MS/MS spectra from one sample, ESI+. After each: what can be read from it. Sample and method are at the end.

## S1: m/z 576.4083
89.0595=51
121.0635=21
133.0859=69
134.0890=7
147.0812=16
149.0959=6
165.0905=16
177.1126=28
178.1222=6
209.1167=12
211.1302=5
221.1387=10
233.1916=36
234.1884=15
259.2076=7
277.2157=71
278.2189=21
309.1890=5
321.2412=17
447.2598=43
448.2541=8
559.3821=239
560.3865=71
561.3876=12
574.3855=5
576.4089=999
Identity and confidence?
Likely Anapoe-X-114, CC(C)(C)CC(C)(C)c1ccc(OCCOCCOCCOCCOCCOCCOCCOCCO)cc1 (C30H54O9, [M+NH4]+). Class: Benzene and substituted derivatives. (p = 0.75). It comes off at 12.0 min.
Possible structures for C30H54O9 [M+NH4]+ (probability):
- Anapoe-X-114, CC(C)(C)CC(C)(C)c1ccc(OCCOCCOCCOCCOCCOCCOCCOCCO)cc1 (0.75)
- CCCCCCCCc1ccc(OCCOCCOCCOCCOCCOCCOCCOCCO)cc1 (0.04)
- other (0.21)

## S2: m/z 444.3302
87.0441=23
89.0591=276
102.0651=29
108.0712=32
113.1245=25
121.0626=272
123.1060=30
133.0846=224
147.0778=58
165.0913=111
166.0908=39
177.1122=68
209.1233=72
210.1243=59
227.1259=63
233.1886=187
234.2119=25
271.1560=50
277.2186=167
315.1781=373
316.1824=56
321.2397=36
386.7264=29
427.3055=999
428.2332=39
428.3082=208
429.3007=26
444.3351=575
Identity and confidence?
Likely CC(C)(C)CC(C)(C)c1ccc(OCCOCCOCCOCCOCCO)cc1 (C24H42O6, [M+NH4]+). Class: Benzene and substituted derivatives. A better scan would help confirm this. (p = 0.72). It comes off at 12.0 min.
Possible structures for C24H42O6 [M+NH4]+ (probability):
- CC(C)(C)CC(C)(C)c1ccc(OCCOCCOCCOCCOCCO)cc1 (0.72)
- other (0.28)

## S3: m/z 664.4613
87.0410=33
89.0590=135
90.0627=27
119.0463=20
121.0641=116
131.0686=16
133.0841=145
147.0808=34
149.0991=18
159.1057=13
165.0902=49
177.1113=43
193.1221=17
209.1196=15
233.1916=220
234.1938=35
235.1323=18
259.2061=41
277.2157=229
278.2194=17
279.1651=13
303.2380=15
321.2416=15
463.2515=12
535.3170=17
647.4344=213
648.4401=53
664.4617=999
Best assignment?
[M+NH4]+ of C34H62O11; best candidate, uncertain: Oxtoxynol-10, CC(C)(C)CC(C)(C)c1ccc(OCCOCCOCCOCCOCCOCCOCCOCCOCCOCCO)cc1. Class: Benzene and substituted derivatives. (p = 0.58). It comes off at 11.9 min.
Possible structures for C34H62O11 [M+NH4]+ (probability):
- Oxtoxynol-10, CC(C)(C)CC(C)(C)c1ccc(OCCOCCOCCOCCOCCOCCOCCOCCOCCOCCO)cc1 (0.58)
- CCCCCCCCc1ccc(OCCOCCOCCOCCOCCOCCOCCOCCOCCOCCO)cc1 (0.10)
- CCCCCC(C)(C)c1ccc(OCCOCCOCCOCCOCCOCCOCCOCCOCCOCCO)cc1 (0.04)
- other (0.28)

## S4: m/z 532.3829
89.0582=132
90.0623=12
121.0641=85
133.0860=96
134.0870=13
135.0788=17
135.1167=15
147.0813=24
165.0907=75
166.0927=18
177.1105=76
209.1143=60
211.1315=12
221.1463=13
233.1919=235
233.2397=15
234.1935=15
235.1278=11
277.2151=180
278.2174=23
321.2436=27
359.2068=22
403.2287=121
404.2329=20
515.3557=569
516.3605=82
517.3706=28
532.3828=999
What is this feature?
Likely CC(C)(C)CC(C)(C)c1ccc(OCCOCCOCCOCCOCCOCCOCCO)cc1 (C28H50O8, [M+NH4]+). Class: Benzene and substituted derivatives. (p = 0.75). It comes off at 12.0 min.
Possible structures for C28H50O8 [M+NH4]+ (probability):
- CC(C)(C)CC(C)(C)c1ccc(OCCOCCOCCOCCOCCOCCOCCO)cc1 (0.75)
- CCCCCC(C)(C)c1ccc(OCCOCCOCCOCCOCCOCCOCCO)cc1 (0.04)
- other (0.21)

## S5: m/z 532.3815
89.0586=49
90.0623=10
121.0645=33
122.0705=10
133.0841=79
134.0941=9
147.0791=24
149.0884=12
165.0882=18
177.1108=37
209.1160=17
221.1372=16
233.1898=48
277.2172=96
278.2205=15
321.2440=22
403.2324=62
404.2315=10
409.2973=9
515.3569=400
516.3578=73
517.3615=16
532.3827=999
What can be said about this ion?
Likely CC(C)(C)CC(C)(C)c1ccc(OCCOCCOCCOCCOCCOCCOCCO)cc1 (C28H50O8, [M+NH4]+). Class: Benzene and substituted derivatives. (p = 0.76). It comes off at 11.4 min.
Possible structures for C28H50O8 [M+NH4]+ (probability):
- CC(C)(C)CC(C)(C)c1ccc(OCCOCCOCCOCCOCCOCCOCCO)cc1 (0.76)
- CCCCCC(C)(C)c1ccc(OCCOCCOCCOCCOCCOCCOCCO)cc1 (0.04)
- other (0.20)

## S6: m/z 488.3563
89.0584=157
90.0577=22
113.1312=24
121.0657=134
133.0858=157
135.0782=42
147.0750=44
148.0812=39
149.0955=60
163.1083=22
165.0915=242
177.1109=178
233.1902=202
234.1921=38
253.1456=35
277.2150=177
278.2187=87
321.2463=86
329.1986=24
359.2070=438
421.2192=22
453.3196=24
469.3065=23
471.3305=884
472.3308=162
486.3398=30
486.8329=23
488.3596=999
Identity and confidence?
Likely CC(C)(C)CC(C)(C)c1ccc(OCCOCCOCCOCCOCCOCCO)cc1 (C26H46O7, [M+NH4]+). Class: Benzene and substituted derivatives. (p = 0.75). It comes off at 11.4 min.
Possible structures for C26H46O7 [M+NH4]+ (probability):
- CC(C)(C)CC(C)(C)c1ccc(OCCOCCOCCOCCOCCOCCO)cc1 (0.75)
- other (0.25)

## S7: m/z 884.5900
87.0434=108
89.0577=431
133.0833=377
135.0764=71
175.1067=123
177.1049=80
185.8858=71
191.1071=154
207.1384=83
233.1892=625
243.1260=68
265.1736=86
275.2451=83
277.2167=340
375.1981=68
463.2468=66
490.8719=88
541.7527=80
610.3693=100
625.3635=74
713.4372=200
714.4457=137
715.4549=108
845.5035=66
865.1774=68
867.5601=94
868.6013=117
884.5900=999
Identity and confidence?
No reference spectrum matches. No confident formula. Losses from the precursor: NH3 to 867.5601. By mass alone: 87.0434 C4H7O2+. It comes off at 12.1 min.

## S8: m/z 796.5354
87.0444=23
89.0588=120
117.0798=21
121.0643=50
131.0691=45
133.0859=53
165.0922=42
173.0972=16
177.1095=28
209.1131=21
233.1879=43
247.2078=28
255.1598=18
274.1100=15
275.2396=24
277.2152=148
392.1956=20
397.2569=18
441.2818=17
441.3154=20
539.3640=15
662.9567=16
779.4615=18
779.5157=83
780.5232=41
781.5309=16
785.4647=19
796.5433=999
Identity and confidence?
[M+NH4]+ of C40H74O14; a weak lead is Triton X-100.13, CC(C)(C)CC(C)(C)c1ccc(OCCOCCOCCOCCOCCOCCOCCOCCOCCOCCOCCOCCOCCO)cc1 or something close to it. A better scan would help confirm this. (p = 0.51). It comes off at 11.5 min.
Possible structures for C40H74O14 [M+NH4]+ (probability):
- Triton X-100.13, CC(C)(C)CC(C)(C)c1ccc(OCCOCCOCCOCCOCCOCCOCCOCCOCCOCCOCCOCCOCCO)cc1 (0.30)
- CCCCCCCCc1ccc(OCCOCCOCCOCCOCCOCCOCCOCCOCCOCCOCCOCCOCCO)cc1 (0.12)
- other (0.58)

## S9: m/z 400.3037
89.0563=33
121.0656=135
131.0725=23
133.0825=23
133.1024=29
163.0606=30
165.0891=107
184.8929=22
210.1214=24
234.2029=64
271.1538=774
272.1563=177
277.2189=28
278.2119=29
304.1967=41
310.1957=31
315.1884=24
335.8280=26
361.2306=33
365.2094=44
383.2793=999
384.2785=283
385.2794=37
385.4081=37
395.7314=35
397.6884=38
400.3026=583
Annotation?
The ion is C22H42NO5+. A better scan would help confirm this. (p = 0.91). It comes off at 11.7 min.

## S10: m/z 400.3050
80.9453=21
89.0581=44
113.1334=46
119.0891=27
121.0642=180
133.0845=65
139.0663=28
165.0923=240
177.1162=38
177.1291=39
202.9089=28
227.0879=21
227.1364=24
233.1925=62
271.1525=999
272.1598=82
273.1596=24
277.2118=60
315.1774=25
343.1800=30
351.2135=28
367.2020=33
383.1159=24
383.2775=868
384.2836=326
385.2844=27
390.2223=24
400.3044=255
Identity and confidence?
[M+NH4]+ of C22H38O5; best candidate, uncertain: Triton X-45(n=4), CC(C)(C)CC(C)(C)c1ccc(OCCOCCOCCOCCO)cc1. Class: Benzene and substituted derivatives. (p = 0.69). It comes off at 12.2 min.
Possible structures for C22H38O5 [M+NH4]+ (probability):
- Triton X-45(n=4), CC(C)(C)CC(C)(C)c1ccc(OCCOCCOCCOCCO)cc1 (0.69)
- other (0.31)

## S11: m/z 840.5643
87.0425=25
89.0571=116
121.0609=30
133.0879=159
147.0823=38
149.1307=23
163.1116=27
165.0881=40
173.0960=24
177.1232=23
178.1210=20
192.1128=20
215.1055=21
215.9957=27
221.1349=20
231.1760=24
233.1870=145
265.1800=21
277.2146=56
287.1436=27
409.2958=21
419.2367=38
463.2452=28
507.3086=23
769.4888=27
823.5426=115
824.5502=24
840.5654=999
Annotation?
Best ion formula, uncertain: C42H82NO15+. A better scan would help confirm this. (p = 0.80). It comes off at 11.8 min.
Possible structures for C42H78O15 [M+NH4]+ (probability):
- CCCCCCCCc1ccc(OCCOCCOCCOCCOCCOCCOCCOCCOCCOCCOCCOCCOCCOCCO)cc1 (0.10)
- Triton X-100.14, CC(C)(C)CC(C)(C)c1ccc(OCCOCCOCCOCCOCCOCCOCCOCCOCCOCCOCCOCCOCCOCCO)cc1 (0.05)
- other (0.85)

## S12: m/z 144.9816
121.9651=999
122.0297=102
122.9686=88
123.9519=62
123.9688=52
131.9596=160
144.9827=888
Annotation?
Likely inorganic or metal-containing ion. (p = 0.80). It comes off at 11.8 min.

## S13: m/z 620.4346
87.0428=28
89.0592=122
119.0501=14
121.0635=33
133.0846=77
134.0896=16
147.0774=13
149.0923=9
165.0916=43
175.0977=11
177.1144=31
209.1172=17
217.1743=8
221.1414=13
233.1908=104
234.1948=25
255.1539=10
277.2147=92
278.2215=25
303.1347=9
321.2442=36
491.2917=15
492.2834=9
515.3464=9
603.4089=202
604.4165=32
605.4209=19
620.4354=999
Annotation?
[M+NH4]+ of C32H58O10; best candidate, uncertain: Igepal CA, CC(C)(C)CC(C)(C)c1ccc(OCCOCCOCCOCCOCCOCCOCCOCCOCCO)cc1. Class: Benzene and substituted derivatives. (p = 0.58). It comes off at 12.1 min.
Possible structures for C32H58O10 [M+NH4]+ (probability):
- Igepal CA, CC(C)(C)CC(C)(C)c1ccc(OCCOCCOCCOCCOCCOCCOCCOCCOCCO)cc1 (0.58)
- CCCCCCCCc1ccc(OCCOCCOCCOCCOCCOCCOCCOCCOCCO)cc1 (0.13)
- other (0.29)

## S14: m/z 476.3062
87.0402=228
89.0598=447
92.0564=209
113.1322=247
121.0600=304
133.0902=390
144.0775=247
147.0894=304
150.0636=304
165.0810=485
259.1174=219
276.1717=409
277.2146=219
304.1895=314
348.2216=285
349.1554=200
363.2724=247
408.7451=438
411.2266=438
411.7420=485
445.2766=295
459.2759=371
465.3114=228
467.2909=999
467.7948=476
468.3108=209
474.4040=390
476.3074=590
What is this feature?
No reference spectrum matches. No confident formula. Losses from the precursor: NH3 to 459.2759. By mass alone: 113.1322 C8H17+, 89.0598 C4H9O2+. Possible markers: 89.0598 (polyethylene glycol unit). It comes off at 12.3 min.

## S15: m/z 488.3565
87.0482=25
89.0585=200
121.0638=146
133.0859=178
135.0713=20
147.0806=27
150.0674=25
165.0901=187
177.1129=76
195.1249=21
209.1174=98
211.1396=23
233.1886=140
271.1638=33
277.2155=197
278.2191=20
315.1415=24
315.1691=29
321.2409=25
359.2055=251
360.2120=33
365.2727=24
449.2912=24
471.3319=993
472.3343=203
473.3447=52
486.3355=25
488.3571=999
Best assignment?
Likely CC(C)(C)CC(C)(C)c1ccc(OCCOCCOCCOCCOCCOCCO)cc1 (C26H46O7, [M+NH4]+). Class: Benzene and substituted derivatives. (p = 0.75). It comes off at 12.0 min.
Possible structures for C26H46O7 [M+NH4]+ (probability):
- CC(C)(C)CC(C)(C)c1ccc(OCCOCCOCCOCCOCCOCCO)cc1 (0.75)
- other (0.25)

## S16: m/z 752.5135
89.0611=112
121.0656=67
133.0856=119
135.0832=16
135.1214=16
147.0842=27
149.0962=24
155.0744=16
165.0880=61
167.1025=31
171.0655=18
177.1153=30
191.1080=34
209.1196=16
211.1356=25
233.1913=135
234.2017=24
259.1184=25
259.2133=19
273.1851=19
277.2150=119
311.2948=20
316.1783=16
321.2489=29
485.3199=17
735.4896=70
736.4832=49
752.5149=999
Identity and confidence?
Best ion formula, uncertain: C38H74NO13+. (p = 0.62). It comes off at 12.0 min.
Possible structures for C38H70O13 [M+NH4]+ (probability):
- CCCCCCCCc1ccc(OCCOCCOCCOCCOCCOCCOCCOCCOCCOCCOCCOCCO)cc1 (0.10)
- other (0.90)

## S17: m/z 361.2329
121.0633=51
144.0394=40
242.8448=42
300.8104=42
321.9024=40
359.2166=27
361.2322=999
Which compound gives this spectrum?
The ion is C20H34NaO4+. Another ion of the same compound would help confirm this. It comes off at 11.9 min.

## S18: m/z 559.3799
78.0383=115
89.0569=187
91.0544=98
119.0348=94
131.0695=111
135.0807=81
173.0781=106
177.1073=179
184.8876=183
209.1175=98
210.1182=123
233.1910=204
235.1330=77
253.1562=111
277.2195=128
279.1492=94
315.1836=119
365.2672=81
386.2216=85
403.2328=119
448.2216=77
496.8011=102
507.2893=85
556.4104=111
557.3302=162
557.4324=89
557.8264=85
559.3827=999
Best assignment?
Best ion formula, uncertain: C30H55O9+. A better scan would help confirm this. It comes off at 11.5 min.

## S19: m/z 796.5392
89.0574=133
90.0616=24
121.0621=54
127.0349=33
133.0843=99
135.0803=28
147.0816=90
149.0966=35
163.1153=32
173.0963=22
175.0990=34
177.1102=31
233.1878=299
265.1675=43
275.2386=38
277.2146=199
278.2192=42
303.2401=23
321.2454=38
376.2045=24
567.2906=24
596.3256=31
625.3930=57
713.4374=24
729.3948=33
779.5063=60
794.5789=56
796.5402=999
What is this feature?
[M+NH4]+ of C40H74O14; a weak lead is Triton X-100.13, CC(C)(C)CC(C)(C)c1ccc(OCCOCCOCCOCCOCCOCCOCCOCCOCCOCCOCCOCCOCCO)cc1 or something close to it. A better scan would help confirm this. (p = 0.51). It comes off at 12.1 min.
Possible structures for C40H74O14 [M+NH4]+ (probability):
- Triton X-100.13, CC(C)(C)CC(C)(C)c1ccc(OCCOCCOCCOCCOCCOCCOCCOCCOCCOCCOCCOCCOCCO)cc1 (0.30)
- CCCCCCCCc1ccc(OCCOCCOCCOCCOCCOCCOCCOCCOCCOCCOCCOCCOCCO)cc1 (0.12)
- other (0.58)

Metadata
Organism: Citrus sinensis
Acquired on: maXis 4G
Material: leaf
Extract: ethanol (100%)
Title: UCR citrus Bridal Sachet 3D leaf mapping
Keywords: citrus, orange, HLB, greening, leaf
Accession: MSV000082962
